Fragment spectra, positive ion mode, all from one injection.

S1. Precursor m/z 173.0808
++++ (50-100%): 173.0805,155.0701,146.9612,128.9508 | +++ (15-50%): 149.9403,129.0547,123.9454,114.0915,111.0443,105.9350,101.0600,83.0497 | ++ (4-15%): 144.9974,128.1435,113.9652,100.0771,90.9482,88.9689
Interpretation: Ion formula C8H13O4+; adduct and structure open. A better scan would help confirm this. Some main peaks are unassigned, so the spectrum may be mixed. Retention 34 s.

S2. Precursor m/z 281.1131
++++ (50-100%): 219.0762 [C11H11N2O3+ (loss of C2H6O2)] | +++ (15-50%): 237.0866 [C11H13N2O4+ (loss of C2H4O)],193.0974 [C10H13N2O2+ (loss of C3H4O3)],175.0526,136.0634 [C7H8N2O+•],120.0810 [C8H10N+ (loss of C5H7NO5)],107.0717 [C4H11O3+ (loss of C9H6N2O2)],89.0602 [C4H9O2+ (loss of C9H8N2O3)],87.0455 | ++ (4-15%): 245.1894,220.0819,212.9264,150.0781,149.0716 [C8H9N2O+ (loss of C5H8O4)],147.0563 [C8H7N2O+ (loss of C5H10O4)],130.1598,88.0770 [C4H10NO+ (loss of C9H7NO4)],84.9610
Interpretation: Ion formula probably C13H17N2O5+. Class: Benzene and substituted derivatives. (p = 0.75). Retention 34 s.
Candidates for C13H18N2O6 [M+H-H2O]+, with the chance of each: 26% Cc1ccc(NC(=O)OCCO)cc1NC(=O)OCCO; 74% something else

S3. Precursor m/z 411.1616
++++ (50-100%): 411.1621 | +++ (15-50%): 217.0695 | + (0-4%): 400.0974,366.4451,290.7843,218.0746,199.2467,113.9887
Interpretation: [M+Na]+ of C18H28O9; best candidate, uncertain: 1,4,7,14,17-pentaoxacyclotricosane-8,13,18,23-tetrone, O=C1CCCCC(=O)OCCOC(=O)CCCCC(=O)OCCOCCO1. This ion alone may not settle the call. (p = 0.59). Retention 34 s.

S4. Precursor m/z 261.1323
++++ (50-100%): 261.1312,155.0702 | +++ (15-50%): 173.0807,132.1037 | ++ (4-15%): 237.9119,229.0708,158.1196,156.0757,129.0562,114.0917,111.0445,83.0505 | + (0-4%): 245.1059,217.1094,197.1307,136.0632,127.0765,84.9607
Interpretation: Reads as magnesium adduct ion (MgC12H19N3O2+). (p = 0.65). Retention 35 s.

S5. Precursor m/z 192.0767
++++ (50-100%): 192.0766 [C9H10N3O2+ precursor],175.0865,149.0709 [C8H9N2O+ (loss of HNCO)] | +++ (15-50%): 188.9243,175.0502 [C9H7N2O2+ (loss of NH3)],147.0552 [C8H7N2O+ (loss of CH3NO)],135.0458 | ++ (4-15%): 177.0685,170.9732,170.9140,160.0630,150.0751,142.9801,134.0476 [C7H6N2O+•],121.0762 [C7H9N2+ (loss of C2HNO2)],107.9604,107.0737,106.0655 [C7H8N+ (loss of C2H2N2O2)]
Interpretation: Ion C9H10N3O2+, likely [M+H]+ of C9H9N3O2; structure open. (p = 0.90). Retention 35 s.

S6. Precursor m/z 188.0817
++++ (50-100%): 171.0550 [C10H7N2O+ (loss of NH3)] | +++ (15-50%): 188.0817 [C10H10N3O+ precursor],145.0759 [C9H9N2+ (loss of HNCO)],86.0970 | ++ (4-15%): 172.0591,155.0698,145.0498,143.1179,132.1019,99.0444,88.0222,85.0290 | + (0-4%): 161.0832,111.0437,100.0753
Interpretation: Ion C10H10N3O+, likely [M+H]+ of C10H9N3O; structure open. (p = 0.77). Retention 36 s.

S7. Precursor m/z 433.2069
++++ (50-100%): 155.0701 | +++ (15-50%): 433.2065 [C20H33O10+ precursor],217.1068 [C10H17O5+],173.0808 [C8H13O4+] | ++ (4-15%): 389.1801 [C18H29O9+ (loss of C2H4O)],156.0735,129.0547 [C6H9O3+],127.0754 [C7H11O2+],111.0443 [C6H7O2+],83.0497 [C5H7O+] | + (0-4%): 345.1541,261.1332,218.1102,174.0838,113.0599,101.0601
Interpretation: [M+H]+ of C20H32O10; best candidate, uncertain: 1,4,7,14,17,20-hexaoxacyclohexacosane-8,13,21,26-tetrone, O=C1CCCCC(=O)OCCOCCOC(=O)CCCCC(=O)OCCOCCO1. (p = 0.67). Retention 36 s.
Candidates for C20H32O10 [M+H]+, with the chance of each: 67% 1,4,7,14,17,20-hexaoxacyclohexacosane-8,13,21,26-tetrone, O=C1CCCCC(=O)OCCOCCOC(=O)CCCCC(=O)OCCOCCO1; 33% something else

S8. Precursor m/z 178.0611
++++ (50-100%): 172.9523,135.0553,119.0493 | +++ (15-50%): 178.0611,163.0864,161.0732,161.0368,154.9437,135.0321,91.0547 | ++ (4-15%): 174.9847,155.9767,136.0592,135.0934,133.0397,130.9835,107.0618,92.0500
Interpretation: Ion formula C8H8N3O2+; adduct and structure open. Retention 36 s.

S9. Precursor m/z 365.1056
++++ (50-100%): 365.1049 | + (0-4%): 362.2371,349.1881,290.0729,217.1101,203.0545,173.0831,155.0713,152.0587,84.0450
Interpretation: Ion formula probably C12H22NaO11+. A better scan would help confirm this. Retention 37 s.

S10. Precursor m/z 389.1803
++++ (50-100%): 155.0701,149.0233 [C8H5O3+] | +++ (15-50%): 389.1803 [C18H29O9+ precursor],217.1070 [C10H17O5+ (loss of C8H12O4)],173.0808 [C8H13O4+],111.0443 [C6H7O2+] | ++ (4-15%): 345.1544 [C16H25O8+ (loss of C2H4O)],178.0612,167.0335 [C8H7O4+],156.0733,129.0549 [C6H9O3+],127.0756 [C7H11O2+],83.0497 [C5H7O+] | + (0-4%): 261.1321,195.0880,174.0842,113.0600,101.0598
Interpretation: [M+H]+ of C18H28O9; best candidate, uncertain: 1,4,7,14,17-pentaoxacyclotricosane-8,13,18,23-tetrone, O=C1CCCCC(=O)OCCOC(=O)CCCCC(=O)OCCOCCO1. (p = 0.65). Retention 37 s.
Candidates for C18H28O9 [M+H]+, with the chance of each: 65% 1,4,7,14,17-pentaoxacyclotricosane-8,13,18,23-tetrone, O=C1CCCCC(=O)OCCOC(=O)CCCCC(=O)OCCOCCO1; 35% something else

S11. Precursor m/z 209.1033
++++ (50-100%): 193.0971,192.0766 [C9H10N3O2+ (loss of NH3)] | +++ (15-50%): 175.0864,149.0709 [C8H9N2O+ (loss of CH4N2O)] | ++ (4-15%): 209.1033 [C9H13N4O2+ precursor],193.0799,175.0504,147.0551 [C8H7N2O+ (loss of CH6N2O)] | + (0-4%): 194.1000,176.0899,160.0629,150.0745,106.0654
Interpretation: Ion C9H13N4O2+, likely [M+H]+ of C9H12N4O2; structure open. (p = 0.72). Retention 37 s.
Candidates for C9H12N4O2 [M+H]+, with the chance of each: 41% [3-(carbamoylamino)-4-methylphenyl]urea, Cc1ccc(NC(N)=O)cc1NC(N)=O; 3% [3-(carbamoylamino)-2-methylphenyl]urea, Cc1c(NC(N)=O)cccc1NC(N)=O; 56% something else

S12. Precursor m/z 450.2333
++++ (50-100%): 433.2068 [C20H33O10+ (loss of NH3)],155.0702 | +++ (15-50%): 434.2102,217.1071 [C10H17O5+],173.0808 [C8H13O4+] | ++ (4-15%): 389.1803 [C18H29O9+ (loss of C2H7NO)],156.0735,111.0444 [C6H7O2+] | + (0-4%): 261.1364,129.0562,127.0771,83.0506
Interpretation: Likely 1,4,7,14,17,20-hexaoxacyclohexacosane-8,13,21,26-tetrone, O=C1CCCCC(=O)OCCOCCOC(=O)CCCCC(=O)OCCOCCO1 (C20H32O10, [M+NH4]+). (p = 0.74). Retention 38 s.
Candidates for C20H32O10 [M+NH4]+, with the chance of each: 74% 1,4,7,14,17,20-hexaoxacyclohexacosane-8,13,21,26-tetrone, O=C1CCCCC(=O)OCCOCCOC(=O)CCCCC(=O)OCCOCCO1; 26% something else

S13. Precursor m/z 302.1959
++++ (50-100%): 302.1958 [C15H28NO5+ precursor],102.0917 [C5H12NO+] | +++ (15-50%): 202.1072 [C9H16NO4+ (loss of C6H12O)],123.1171 [C9H15+ (loss of C6H13NO5)] | ++ (4-15%): 275.0257,203.1136,162.0760 [C6H12NO4+ (loss of C9H16O)],145.0499 [C6H9O4+ (loss of C9H19NO)],136.0634,103.0962,81.0712 [C6H9+] | + (0-4%): 257.0177,235.0217,226.8965,155.0712,124.1215,85.0658,84.0821 [C5H10N+]
Interpretation: [M+H]+ of C15H27NO5; best candidate, uncertain: CC1(C)CC(O)CC(C)(C)N1CCOC(=O)CCC(=O)O. (p = 0.52). Retention 38 s.
Candidates for C15H27NO5 [M+H]+, with the chance of each: 52% CC1(C)CC(O)CC(C)(C)N1CCOC(=O)CCC(=O)O; 48% something else

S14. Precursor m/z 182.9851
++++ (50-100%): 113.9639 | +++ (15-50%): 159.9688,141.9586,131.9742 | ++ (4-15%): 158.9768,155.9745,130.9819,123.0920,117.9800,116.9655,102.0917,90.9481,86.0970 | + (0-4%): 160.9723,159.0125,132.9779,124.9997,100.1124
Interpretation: Reads as inorganic or metal-containing ion. (p = 0.80). Retention 39 s.

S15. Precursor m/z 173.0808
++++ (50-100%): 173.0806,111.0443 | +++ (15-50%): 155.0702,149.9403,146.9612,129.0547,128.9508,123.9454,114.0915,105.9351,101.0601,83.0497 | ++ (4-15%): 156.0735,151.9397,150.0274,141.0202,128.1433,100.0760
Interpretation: Ion formula probably C8H13O4+. Possibly formed in the source. Retention 40 s.

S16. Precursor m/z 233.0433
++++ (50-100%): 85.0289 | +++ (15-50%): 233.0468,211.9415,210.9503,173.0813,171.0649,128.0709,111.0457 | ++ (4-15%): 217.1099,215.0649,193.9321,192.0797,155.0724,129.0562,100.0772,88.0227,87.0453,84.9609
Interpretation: Ion formula C8H10KN4O2+; adduct and structure open. This ion alone may not settle the call. Retention 40 s.

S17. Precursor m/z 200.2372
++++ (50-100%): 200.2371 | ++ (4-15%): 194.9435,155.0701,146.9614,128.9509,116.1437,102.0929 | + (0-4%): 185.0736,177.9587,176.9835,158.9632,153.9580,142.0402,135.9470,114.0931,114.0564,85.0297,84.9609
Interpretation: Ion formula C13H30N+; adduct and structure open. A better scan would help confirm this. Retention 40 s.

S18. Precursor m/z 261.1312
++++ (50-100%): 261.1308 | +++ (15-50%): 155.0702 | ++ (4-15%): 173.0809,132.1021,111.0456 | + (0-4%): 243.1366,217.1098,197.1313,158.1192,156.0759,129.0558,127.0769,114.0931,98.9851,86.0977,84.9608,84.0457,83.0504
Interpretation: Fragments with one fitting formula: 83.0504 C5H7O+. No confident formula. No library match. Retention 41 s.

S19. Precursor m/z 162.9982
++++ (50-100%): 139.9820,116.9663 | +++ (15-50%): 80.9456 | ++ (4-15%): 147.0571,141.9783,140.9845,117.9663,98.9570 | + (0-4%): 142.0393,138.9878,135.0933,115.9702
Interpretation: Reads as inorganic or metal-containing ion. (p = 0.80). Retention 41 s.

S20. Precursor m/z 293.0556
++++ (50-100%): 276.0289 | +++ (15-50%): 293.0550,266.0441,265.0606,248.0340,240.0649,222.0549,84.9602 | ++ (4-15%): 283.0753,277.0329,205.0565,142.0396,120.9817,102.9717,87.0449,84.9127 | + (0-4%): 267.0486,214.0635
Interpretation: Reads as iron adduct ion (FeC10H18N2O3Na+). (p = 0.80). Retention 42 s.

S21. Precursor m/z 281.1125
++++ (50-100%): 219.0762 [C11H11N2O3+ (loss of C2H6O2)] | +++ (15-50%): 237.0869 [C11H13N2O4+ (loss of C2H4O)],193.0974 [C10H13N2O2+ (loss of C3H4O3)],136.0635 [C7H8N2O+•],107.0706 [C4H11O3+ (loss of C9H6N2O2)],89.0603 [C4H9O2+ (loss of C9H8N2O3)] | ++ (4-15%): 265.0644,238.0919,222.0568,220.0829,203.0253,175.0525,147.0572,136.0768 [C8H10NO+ (loss of C5H7NO4)],99.0449 [C5H7O2+ (loss of C8H10N2O3)],88.0771 [C4H10NO+ (loss of C9H7NO4)],87.0454 [C4H7O2+ (loss of C9H10N2O3)] | + (0-4%): 149.0724
Interpretation: Ion formula probably C13H17N2O5+. A better scan would help confirm this. (p = 0.72). Retention 43 s.
Candidates for C13H18N2O6 [M+H-H2O]+, with the chance of each: 16% Cc1ccc(NC(=O)OCCO)cc1NC(=O)OCCO; 84% something else

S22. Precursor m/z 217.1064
++++ (50-100%): 217.1060 [C10H17O5+ precursor],173.0808 [C8H13O4+ (loss of C2H4O)],155.0702 | +++ (15-50%): 194.9433,129.0547 [C6H9O3+ (loss of C4H8O2)],111.0443 [C6H7O2+ (loss of C4H10O3)],83.0497 [C5H7O+ (loss of C5H10O4)] | ++ (4-15%): 199.0966 [C10H15O4+ (loss of H2O)],174.0867,172.9532,156.0735,142.0395,127.0753 [C7H11O2+ (loss of C3H6O3)],114.0916,112.0477,101.0601 [C5H9O2+ (loss of C5H8O3)],89.0601 [C4H9O2+ (loss of C6H8O3)],87.0447 [C4H7O2+ (loss of C6H10O3)]
Interpretation: [M+H]+ of C10H16O5; best candidate, uncertain: Lactone G (AA-DEG), O=C1CCCCC(=O)OCCOCCO1. (p = 0.63). Retention 43 s.
Candidates for C10H16O5 [M+H]+, with the chance of each: 63% Lactone G (AA-DEG), O=C1CCCCC(=O)OCCOCCO1; 37% something else

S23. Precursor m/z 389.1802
++++ (50-100%): 155.0702,149.0233 [C8H5O3+] | +++ (15-50%): 389.1802 [C18H29O9+ precursor],217.1069 [C10H17O5+ (loss of C8H12O4)],173.0807 [C8H13O4+],111.0444 [C6H7O2+] | ++ (4-15%): 345.1539 [C16H25O8+ (loss of C2H4O)],167.0334 [C8H7O4+],156.0736,129.0546 [C6H9O3+],127.0754 [C7H11O2+],83.0497 [C5H7O+] | + (0-4%): 261.1319,218.1105,174.0838,101.0601
Interpretation: [M+H]+ of C18H28O9; best candidate, uncertain: 1,4,7,14,17-pentaoxacyclotricosane-8,13,18,23-tetrone, O=C1CCCCC(=O)OCCOC(=O)CCCCC(=O)OCCOCCO1. (p = 0.65). Retention 43 s.
Candidates for C18H28O9 [M+H]+, with the chance of each: 65% 1,4,7,14,17-pentaoxacyclotricosane-8,13,18,23-tetrone, O=C1CCCCC(=O)OCCOC(=O)CCCCC(=O)OCCOCCO1; 35% something else

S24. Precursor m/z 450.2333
++++ (50-100%): 433.2066 [C20H33O10+ (loss of NH3)],155.0702 | +++ (15-50%): 434.2099,217.1104 [C13H15NO2+•],173.0808 [C8H13O4+] | ++ (4-15%): 389.1802 [C18H29O9+ (loss of C2H7NO)],156.0758,111.0443 [C6H7O2+],83.0505 [C5H7O+] | + (0-4%): 390.1856,218.1127,127.0770
Interpretation: Likely 1,4,7,14,17,20-hexaoxacyclohexacosane-8,13,21,26-tetrone, O=C1CCCCC(=O)OCCOCCOC(=O)CCCCC(=O)OCCOCCO1 (C20H32O10, [M+NH4]+). Class: Carboxylic acids and derivatives. (p = 0.74). Retention 44 s.
Candidates for C20H32O10 [M+NH4]+, with the chance of each: 74% 1,4,7,14,17,20-hexaoxacyclohexacosane-8,13,21,26-tetrone, O=C1CCCCC(=O)OCCOCCOC(=O)CCCCC(=O)OCCOCCO1; 26% something else

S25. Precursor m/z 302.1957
++++ (50-100%): 302.1958 [C15H28NO5+ precursor],102.0917 [C5H12NO+] | +++ (15-50%): 123.1170 [C9H15+ (loss of C6H13NO5)] | ++ (4-15%): 103.0962,84.0822,81.0705 [C6H9+] | + (0-4%): 136.0632,128.1086,124.1217
Interpretation: [M+H]+ of C15H27NO5; best candidate, uncertain: CC1(C)CC(OC(=O)CCC(=O)O)CC(C)(C)N1CCO. (p = 0.66). Retention 44 s.
Candidates for C15H27NO5 [M+H]+, with the chance of each: 66% CC1(C)CC(OC(=O)CCC(=O)O)CC(C)(C)N1CCO; 5% CC1(C)CC(O)CC(C)(C)N1CCOC(=O)CCC(=O)O; 4% CCON1C(C)(C)CC(OC(=O)CCC(=O)O)CC1(C)C; 3% CC(O)N1C(C)(C)CC(OC(=O)CCC(=O)O)CC1(C)C; 22% something else

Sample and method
Sample origin: Homo sapiens
Instrument: Q Exactive
Preparation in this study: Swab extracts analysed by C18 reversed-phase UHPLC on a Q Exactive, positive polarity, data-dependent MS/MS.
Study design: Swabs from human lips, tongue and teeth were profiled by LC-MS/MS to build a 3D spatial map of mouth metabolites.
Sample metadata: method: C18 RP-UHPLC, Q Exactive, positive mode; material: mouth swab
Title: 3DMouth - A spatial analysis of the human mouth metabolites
Tags: Human, Swab, Mouth, Teeth
